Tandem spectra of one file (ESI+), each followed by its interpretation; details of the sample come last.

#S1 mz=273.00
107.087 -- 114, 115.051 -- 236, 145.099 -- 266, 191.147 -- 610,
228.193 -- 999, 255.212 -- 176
Likely inorganic or metal-containing ion. A better scan would help confirm this. (p = 0.78). tR 984 s.

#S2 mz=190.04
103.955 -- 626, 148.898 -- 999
Likely inorganic or metal-containing ion. A better scan would help confirm this. (p = 0.78). tR 992 s.

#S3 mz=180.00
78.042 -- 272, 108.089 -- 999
Likely inorganic or metal-containing ion. A better scan would help confirm this. (p = 0.78). tR 981 s.

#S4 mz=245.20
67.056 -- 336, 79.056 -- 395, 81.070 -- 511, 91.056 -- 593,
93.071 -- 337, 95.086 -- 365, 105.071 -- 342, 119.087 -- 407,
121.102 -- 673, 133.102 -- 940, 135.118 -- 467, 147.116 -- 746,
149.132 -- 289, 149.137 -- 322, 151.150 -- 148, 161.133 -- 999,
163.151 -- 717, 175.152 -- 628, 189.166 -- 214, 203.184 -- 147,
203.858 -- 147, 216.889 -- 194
Likely inorganic or metal-containing ion. A better scan would help confirm this. (p = 0.78). tR 1005 s.

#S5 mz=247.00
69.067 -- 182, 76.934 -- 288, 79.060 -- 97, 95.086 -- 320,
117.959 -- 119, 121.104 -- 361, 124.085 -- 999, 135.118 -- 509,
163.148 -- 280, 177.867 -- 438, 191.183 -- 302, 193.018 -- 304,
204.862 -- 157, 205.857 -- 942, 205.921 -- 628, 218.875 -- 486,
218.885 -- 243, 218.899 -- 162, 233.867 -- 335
Likely inorganic or metal-containing ion. A better scan would help confirm this. (p = 0.78). tR 994 s.

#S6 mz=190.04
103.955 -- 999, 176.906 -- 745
Likely inorganic or metal-containing ion. A better scan would help confirm this. (p = 0.78). tR 990 s.

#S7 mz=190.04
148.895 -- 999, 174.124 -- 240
Likely inorganic or metal-containing ion. A better scan would help confirm this. (p = 0.78). tR 987 s.

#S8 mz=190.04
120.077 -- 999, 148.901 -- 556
Likely inorganic or metal-containing ion. A better scan would help confirm this. (p = 0.78). tR 982 s.

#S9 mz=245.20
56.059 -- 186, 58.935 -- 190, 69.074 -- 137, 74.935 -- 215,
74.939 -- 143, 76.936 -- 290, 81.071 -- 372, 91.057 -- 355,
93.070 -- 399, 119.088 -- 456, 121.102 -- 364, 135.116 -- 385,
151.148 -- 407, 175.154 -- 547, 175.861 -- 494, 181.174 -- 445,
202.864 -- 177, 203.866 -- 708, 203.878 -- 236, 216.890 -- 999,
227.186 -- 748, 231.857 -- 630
Likely inorganic or metal-containing ion. A better scan would help confirm this. (p = 0.78). tR 981 s.

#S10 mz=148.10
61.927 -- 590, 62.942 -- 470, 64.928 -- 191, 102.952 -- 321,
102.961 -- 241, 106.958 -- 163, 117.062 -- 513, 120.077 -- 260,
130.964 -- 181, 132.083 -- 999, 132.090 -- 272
Likely inorganic or metal-containing ion. A better scan would help confirm this. (p = 0.78). tR 995 s.

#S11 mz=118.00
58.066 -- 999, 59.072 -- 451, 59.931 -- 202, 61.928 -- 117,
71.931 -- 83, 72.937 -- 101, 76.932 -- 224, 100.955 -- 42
Likely inorganic or metal-containing ion. A better scan would help confirm this. (p = 0.78). tR 999 s.

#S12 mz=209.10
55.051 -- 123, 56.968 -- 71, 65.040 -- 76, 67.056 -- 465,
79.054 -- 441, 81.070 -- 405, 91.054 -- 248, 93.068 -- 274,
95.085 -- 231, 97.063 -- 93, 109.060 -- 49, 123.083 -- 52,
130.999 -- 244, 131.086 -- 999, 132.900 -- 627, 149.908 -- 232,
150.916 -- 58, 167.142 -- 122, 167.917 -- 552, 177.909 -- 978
Likely inorganic or metal-containing ion. A better scan would help confirm this. (p = 0.78). tR 989 s.

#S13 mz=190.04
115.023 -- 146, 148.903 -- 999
Likely inorganic or metal-containing ion. A better scan would help confirm this. (p = 0.78). tR 1003 s.

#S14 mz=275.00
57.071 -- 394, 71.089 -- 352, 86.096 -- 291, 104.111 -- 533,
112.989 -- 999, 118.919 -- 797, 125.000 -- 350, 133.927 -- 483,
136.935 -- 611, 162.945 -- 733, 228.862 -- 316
Likely inorganic or metal-containing ion. A better scan would help confirm this. (p = 0.78). tR 997 s.

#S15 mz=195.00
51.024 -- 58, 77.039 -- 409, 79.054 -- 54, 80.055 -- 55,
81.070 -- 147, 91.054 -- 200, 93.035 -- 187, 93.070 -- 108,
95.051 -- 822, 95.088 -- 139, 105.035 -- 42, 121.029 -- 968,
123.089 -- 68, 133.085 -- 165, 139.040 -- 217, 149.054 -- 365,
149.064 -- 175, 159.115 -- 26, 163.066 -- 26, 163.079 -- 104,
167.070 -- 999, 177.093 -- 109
No formula scored well. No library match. tR 986 s.

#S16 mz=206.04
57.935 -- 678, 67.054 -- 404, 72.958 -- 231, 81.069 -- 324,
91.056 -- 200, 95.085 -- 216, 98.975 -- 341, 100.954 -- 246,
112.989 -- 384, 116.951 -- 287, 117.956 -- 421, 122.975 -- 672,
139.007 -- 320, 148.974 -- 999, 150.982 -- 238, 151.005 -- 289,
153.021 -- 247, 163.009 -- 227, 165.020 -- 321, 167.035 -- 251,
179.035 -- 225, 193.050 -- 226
No formula scored well. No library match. tR 1006 s.

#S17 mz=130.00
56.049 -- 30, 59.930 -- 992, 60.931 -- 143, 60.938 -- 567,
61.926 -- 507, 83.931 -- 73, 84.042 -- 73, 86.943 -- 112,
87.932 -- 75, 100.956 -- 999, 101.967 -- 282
Likely inorganic or metal-containing ion. (p = 0.80). tR 999 s.

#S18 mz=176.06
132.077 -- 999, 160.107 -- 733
Likely inorganic or metal-containing ion. A better scan would help confirm this. (p = 0.78). tR 982 s.

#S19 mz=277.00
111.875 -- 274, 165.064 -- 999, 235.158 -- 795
Likely inorganic or metal-containing ion. A better scan would help confirm this. (p = 0.78). tR 986 s.

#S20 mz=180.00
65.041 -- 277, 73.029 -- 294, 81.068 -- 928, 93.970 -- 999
Likely inorganic or metal-containing ion. A better scan would help confirm this. (p = 0.78). tR 1002 s.

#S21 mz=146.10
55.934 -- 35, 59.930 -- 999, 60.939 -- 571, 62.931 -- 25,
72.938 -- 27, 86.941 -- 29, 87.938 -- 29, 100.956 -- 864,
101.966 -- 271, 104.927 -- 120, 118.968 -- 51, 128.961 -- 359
Likely inorganic or metal-containing ion. (p = 0.80). tR 993 s.

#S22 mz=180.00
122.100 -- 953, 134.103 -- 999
Likely inorganic or metal-containing ion. A better scan would help confirm this. (p = 0.78). tR 986 s.

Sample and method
Species: Mus musculus
MS platform: ABI Sciex 5600 TripleTOF
Run details: treatment: none (chow diet); material: serum; genotype: Ahr heterozygous (Ahr+/-); chromatography: Reversed phase; ACQUITY UPLC BEH C18 (100 x 2.1mm,1.7um)
Project: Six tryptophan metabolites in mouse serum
